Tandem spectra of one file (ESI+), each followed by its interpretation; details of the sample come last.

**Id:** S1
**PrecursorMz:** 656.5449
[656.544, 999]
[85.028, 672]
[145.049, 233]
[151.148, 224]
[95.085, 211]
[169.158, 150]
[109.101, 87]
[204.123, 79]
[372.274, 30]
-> By mass alone: 151.148 C11H19+, 109.101 C8H13+, 95.085 C7H11+, 85.028 C4H5O2+. Formula: undetermined. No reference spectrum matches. Elutes at 1248 s.

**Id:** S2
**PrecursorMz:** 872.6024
[104.106, 999] = C5H14NO+
[872.601, 938] = precursor
[132.101, 360] = C6H14NO2+
[178.107, 51] = C7H16NO4+
-> Tentative composition C54H82NO8+. Elutes at 1252 s.

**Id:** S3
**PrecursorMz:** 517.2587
[517.258, 999] = precursor
[488.220, 165] = C31H28N4O2+•
[502.236, 37] = C32H30N4O2+•
[461.269, 30] = C31H33N4+ (loss of C2O2)
-> C33H33N4O2+; most likely C33H32N4O2 as [M+H]+. No structure assigned. Elutes at 1253 s.
Chance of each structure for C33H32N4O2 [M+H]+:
  C=CC1=C(C)c2cc3[nH]c4c5c6[nH]c(cc7nc(cc1n2)C(C)=C7CC)c(C)c6C(=O)C5=C(O)CCC4C3C, p=0.39
  other, p=0.61

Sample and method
Source: Orbicella faveolata
Instrument: impact II
Preparation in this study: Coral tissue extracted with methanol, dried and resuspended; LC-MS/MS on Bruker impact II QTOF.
Sample metadata: setting: ECA; health: healthy (SCTLD absent); treatment: amoxicillin; time: Fall; material: coral tissue extract
Project: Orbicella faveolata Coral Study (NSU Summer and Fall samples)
